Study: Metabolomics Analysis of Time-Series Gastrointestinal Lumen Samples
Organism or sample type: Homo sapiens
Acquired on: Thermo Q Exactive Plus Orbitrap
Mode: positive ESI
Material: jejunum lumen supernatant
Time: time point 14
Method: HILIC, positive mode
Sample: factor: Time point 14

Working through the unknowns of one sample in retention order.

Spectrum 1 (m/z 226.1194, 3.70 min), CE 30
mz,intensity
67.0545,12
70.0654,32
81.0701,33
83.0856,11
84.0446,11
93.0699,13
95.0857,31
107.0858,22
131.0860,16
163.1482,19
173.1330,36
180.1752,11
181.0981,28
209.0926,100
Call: Likely formula C10H15N3O3 ([M+H]+, ion C10H16N3O3+). Class: Carboxylic acids and derivatives. The spectrum may be mixed.
Candidates for C10H15N3O3 [M+H]+, with the chance of each: 0.09 5-oxo-N-(pyrrolidine-2-carbonyl)pyrrolidine-2-carboxamide, O=C1CCC(C(=O)NC(=O)C2CCCN2)N1; 0.05 NC(=O)C1CCCN1C(=O)C1CCC(=O)N1; 0.04 NC(=O)CCC1NC(=O)C2CCCN2C1=O (in silico); 0.82 not listed
Assigned peaks: 67.0545: C5H7+; 70.0654: C4H8N+; 81.0701: C6H9+; 83.0856: C6H11+; 84.0446: C4H6NO+; 93.0699: C7H9+; 95.0857: C7H11+; 107.0858: C8H11+; 181.0981: C9H13N2O2+ loss of CH3NO; 209.0926: C10H13N2O3+ loss of NH3

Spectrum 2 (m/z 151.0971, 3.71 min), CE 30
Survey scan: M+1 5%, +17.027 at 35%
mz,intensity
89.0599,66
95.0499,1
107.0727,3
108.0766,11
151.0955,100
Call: [M+H]+ of C6H14O4, probably Triethylene glycol, OCCOCCOCCO. Class: Organooxygen compounds.
Candidates for C6H14O4 [M+H]+, with the chance of each: 0.79 Triethylene glycol, OCCOCCOCCO; 0.21 not listed
Assigned peaks: 89.0599: C4H9O2+ loss of C2H6O2; 151.0955: C6H15O4+ precursor

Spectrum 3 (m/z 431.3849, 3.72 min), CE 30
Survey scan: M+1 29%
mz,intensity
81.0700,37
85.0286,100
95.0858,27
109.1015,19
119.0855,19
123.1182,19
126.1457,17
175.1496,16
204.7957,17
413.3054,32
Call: By mass alone: 119.0855 C9H11+, 109.1015 C8H13+, 95.0858 C7H11+, 85.0286 C4H5O2+, 81.0700 C6H9+.

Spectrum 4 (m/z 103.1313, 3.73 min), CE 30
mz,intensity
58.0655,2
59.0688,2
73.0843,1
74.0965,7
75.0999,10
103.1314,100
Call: The ion is C6H16N+. The selected precursor is its M+1 isotope peak.

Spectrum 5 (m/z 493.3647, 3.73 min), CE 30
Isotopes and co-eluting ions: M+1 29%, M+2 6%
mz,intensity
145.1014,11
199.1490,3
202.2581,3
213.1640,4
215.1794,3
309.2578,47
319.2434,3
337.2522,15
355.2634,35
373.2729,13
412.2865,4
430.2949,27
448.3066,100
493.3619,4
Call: Likely formula C28H45NO5 ([M+NH4]+, ion C28H49N2O5+).

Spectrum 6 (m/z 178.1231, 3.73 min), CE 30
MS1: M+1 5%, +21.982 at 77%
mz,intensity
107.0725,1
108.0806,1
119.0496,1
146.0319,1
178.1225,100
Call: Likely formula C11H15NO ([M+H]+, ion C11H16NO+).
Candidates for C11H15NO [M+H]+, with the chance of each: 0.42 1-(2,3-Dihydro-1H-pyrrolizin-5-yl)-1-butanone, CCCC(=O)c1ccc2n1CCC2; 0.17 1-(3-ethyl-6,7-dihydro-5H-pyrrolizin-1-yl)ethanone, CCc1cc(C(C)=O)c2n1CCC2; 0.06 N-(2-ethyl-6-methylphenyl)acetamide, CCc1cccc(C)c1NC(C)=O; 0.35 not listed
Assigned peaks: 107.0725: C7H9N+•; 108.0806: C7H10N+ loss of C4H6O; 119.0496: C8H7O+ loss of C3H9N; 178.1225: C11H16NO+ precursor

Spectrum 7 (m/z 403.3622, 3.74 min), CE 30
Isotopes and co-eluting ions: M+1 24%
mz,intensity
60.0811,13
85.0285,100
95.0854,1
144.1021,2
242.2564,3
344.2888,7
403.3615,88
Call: By mass alone: 85.0285 C4H5O2+, 60.0811 C3H10N+. Often a marker: 85.0285 (the acylcarnitine marker); isomers are possible.

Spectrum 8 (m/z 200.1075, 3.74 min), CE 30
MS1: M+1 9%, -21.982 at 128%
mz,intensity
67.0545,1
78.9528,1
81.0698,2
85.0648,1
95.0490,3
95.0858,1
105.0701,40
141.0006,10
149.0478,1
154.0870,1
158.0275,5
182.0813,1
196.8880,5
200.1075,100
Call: Likely formula C13H14NO ([M]+, ion C13H14NO+). A better scan would help confirm this.
Candidates, with the chance of each: 0.15 4-(2-pyridin-1-ium-1-ylethyl)phenolate, [O-]c1ccc(CC[n+]2ccccc2)cc1 as [M]+; 0.03 1-phenyl-2-pyridin-1-ium-1-ylethanol, OC(C[n+]1ccccc1)c1ccccc1 as [M]+; 0.82 not listed
Assigned peaks: 81.0698: C6H9+; 95.0490: C6H7O+; 105.0701: C8H9+ loss of C5H5NO; 200.1075: C13H14NO+ precursor
